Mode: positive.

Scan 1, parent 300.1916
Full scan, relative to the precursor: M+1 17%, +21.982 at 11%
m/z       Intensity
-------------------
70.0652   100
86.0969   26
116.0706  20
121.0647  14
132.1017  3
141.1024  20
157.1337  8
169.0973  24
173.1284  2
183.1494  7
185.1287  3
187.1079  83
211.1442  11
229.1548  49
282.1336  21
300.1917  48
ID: Tentatively Ala-Pro-Ile, CCC(C)C(NC(=O)C1CCCN1C(=O)C(C)N)C(=O)O or a related isomer (C14H25N3O4, [M+H]+). Retention time: 5.3 min. Energy setting: 30.
Annotated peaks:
- 70.0652 C4H8N+
- 86.0969 C5H12N+
- 116.0706 C5H10NO2+
- 121.0647 C8H9O+
- 141.1024 C7H13N2O+
- 157.1337 C8H17N2O+
- 169.0973 C8H13N2O2+
- 183.1494 C10H19N2O+
- 187.1079 C8H15N2O3+
- 211.1442 C11H19N2O2+ loss of C3H7NO2
- 229.1548 C11H21N2O3+ loss of C3H5NO
- 300.1917 C14H26N3O4+ precursor

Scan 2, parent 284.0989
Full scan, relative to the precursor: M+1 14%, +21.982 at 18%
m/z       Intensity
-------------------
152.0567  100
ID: C10H14N5O5+; most likely C10H13N5O5 as [M+H]+. No structure assigned. Retention time: 5.3 min. Energy setting: 30.
Annotated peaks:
- 152.0567 C5H6N5O+
Chance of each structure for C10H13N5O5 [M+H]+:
- Guanosine, Nc1nc2c(ncn2C2OC(CO)C(O)C2O)c(=O)[nH]1 0.34
- Crotonoside, Nc1nc(O)nc2c1ncn2C1OC(CO)C(O)C1O 0.07
- OCC1OC(n2cnc3c(NO)ncnc32)C(O)C1O 0.03
- other 0.56

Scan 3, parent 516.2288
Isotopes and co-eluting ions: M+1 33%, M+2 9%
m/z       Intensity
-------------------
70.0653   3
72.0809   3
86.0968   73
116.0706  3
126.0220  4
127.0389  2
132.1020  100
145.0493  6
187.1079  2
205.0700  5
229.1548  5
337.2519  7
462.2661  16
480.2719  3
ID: Best ion formula, uncertain: C20H38NO14+. Retention time: 5.2 min. Energy setting: 30.
Annotated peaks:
- 86.0968 C5H12N+
- 132.1020 C6H14NO2+
- 145.0493 C6H9O4+
- 205.0700 C8H13O6+

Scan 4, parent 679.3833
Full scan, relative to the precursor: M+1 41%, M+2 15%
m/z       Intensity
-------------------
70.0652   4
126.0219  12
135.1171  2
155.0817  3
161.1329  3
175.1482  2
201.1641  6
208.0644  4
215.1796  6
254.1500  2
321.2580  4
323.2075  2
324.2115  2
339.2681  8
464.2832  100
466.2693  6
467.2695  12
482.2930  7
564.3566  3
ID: C32H59N2O11S+; most likely C32H55NO11S as [M+NH4]+. No structure assigned. Retention time: 5.3 min. Energy setting: 30.

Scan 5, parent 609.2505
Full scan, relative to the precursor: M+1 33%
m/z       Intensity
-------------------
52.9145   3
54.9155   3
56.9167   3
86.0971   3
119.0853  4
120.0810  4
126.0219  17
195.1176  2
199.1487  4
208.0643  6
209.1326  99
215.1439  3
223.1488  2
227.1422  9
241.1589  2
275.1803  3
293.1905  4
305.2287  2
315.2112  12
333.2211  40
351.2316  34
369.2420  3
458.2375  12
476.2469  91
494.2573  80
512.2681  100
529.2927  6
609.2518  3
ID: Best ion formula, uncertain: C26H45N2O10S2+. Likely class: Steroids and steroid derivatives. Retention time: 5.2 min. Energy setting: 30.
Annotated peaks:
- 126.0219 C2H8NO3S+
- 208.0643 C7H14NO4S+
- 512.2681 C26H42NO7S+ loss of H3NO3S
- 609.2518 C26H45N2O10S2+ precursor
Chance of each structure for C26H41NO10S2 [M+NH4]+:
- CC(CCC(=O)NCCS(=O)(=O)O)C1CCC2C3C(=O)CC4CC(=O)CCC4(C)C3CC(OS(=O)(=O)O)C12C (in silico) 0.11
- CC(CCC(=O)NCCS(=O)(=O)O)C1CCC2C3C(OS(=O)(=O)O)CC4=CC(=O)CCC4(C)C3CC(O)C12C (in silico) 0.04
- other 0.85

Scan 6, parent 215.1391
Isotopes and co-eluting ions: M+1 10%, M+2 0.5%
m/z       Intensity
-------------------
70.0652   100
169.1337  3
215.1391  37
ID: Tentatively H-Pro-Val-OH, CC(C)C(NC(=O)C1CCCN1)C(=O)O or a related isomer (C10H18N2O3, [M+H]+). Likely class: Carboxylic acids and derivatives. Retention time: 5.3 min. Energy setting: 30.
Annotated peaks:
- 70.0652 C4H8N+
- 215.1391 C10H19N2O3+ precursor
Chance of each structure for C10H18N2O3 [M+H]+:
- H-Pro-Val-OH, CC(C)C(NC(=O)C1CCCN1)C(=O)O 0.64
- other 0.36

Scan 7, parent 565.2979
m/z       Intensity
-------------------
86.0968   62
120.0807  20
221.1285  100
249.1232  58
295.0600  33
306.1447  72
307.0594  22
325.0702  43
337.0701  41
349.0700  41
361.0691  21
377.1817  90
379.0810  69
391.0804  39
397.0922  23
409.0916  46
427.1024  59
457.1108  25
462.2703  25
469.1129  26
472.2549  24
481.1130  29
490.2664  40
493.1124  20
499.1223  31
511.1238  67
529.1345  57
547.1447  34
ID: Losses from the precursor: C2H5NO2 to 490.2664. Low-mass fragments fit 120.0807 C8H10N+, 86.0968 C5H12N+. Commonly read as 120.0807 (phenylalanine immonium), 86.0968 (leucine or isoleucine immonium), though other structures fit. The spectrum may be mixed. Retention time: 5.3 min. Energy setting: 30.

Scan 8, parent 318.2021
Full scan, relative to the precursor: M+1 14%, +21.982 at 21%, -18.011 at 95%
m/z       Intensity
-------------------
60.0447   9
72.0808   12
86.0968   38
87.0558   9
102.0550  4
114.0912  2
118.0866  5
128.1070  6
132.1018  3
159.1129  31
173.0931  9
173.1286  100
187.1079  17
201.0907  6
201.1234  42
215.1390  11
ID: Tentatively Ser-Val-Leu, CC(C)CC(NC(=O)C(NC(=O)C(N)CO)C(C)C)C(=O)O or a related isomer (C14H27N3O5, [M+H]+). Likely class: Carboxylic acids and derivatives. Retention time: 5.3 min. Energy setting: 30.
Annotated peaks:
- 60.0447 C2H6NO+
- 72.0808 C4H10N+
- 86.0968 C5H12N+
- 87.0558 C3H7N2O+
- 102.0550 C4H8NO2+
- 118.0866 C5H12NO2+
- 128.1070 C7H14NO+
- 159.1129 C7H15N2O2+
- 173.0931 C7H13N2O3+
- 173.1286 C8H17N2O2+
- 187.1079 C8H15N2O3+
- 201.1234 C9H17N2O3+
- 215.1390 C10H19N2O3+
Chance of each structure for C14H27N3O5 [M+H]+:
- Ser-Val-Ile, CCC(C)C(NC(=O)C(NC(=O)C(N)CO)C(C)C)C(=O)O 0.20
- Ser-Val-Leu, CC(C)CC(NC(=O)C(NC(=O)C(N)CO)C(C)C)C(=O)O 0.15
- Ser-Leu-Val, CC(C)CC(NC(=O)C(N)CO)C(=O)NC(C(=O)O)C(C)C 0.07
- other 0.58

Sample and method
Acquired on: Thermo Q Exactive HF hybrid Orbitrap
Preparation in this study: Intestinal content lysed in acetonitrile/methanol/ammonium bicarbonate, protein precipitated with methanol, MTBE liquid-liquid extraction, hydrophilic phase analysed by HILIC ( XBridge BEH Amide) on Q Exactive HF, positive mode.
This injection: run type: pooled QC; material: Feces; chromatography: HILIC; XBridge BEH Amide (100 x 2.1mm,2.5um)
Dataset: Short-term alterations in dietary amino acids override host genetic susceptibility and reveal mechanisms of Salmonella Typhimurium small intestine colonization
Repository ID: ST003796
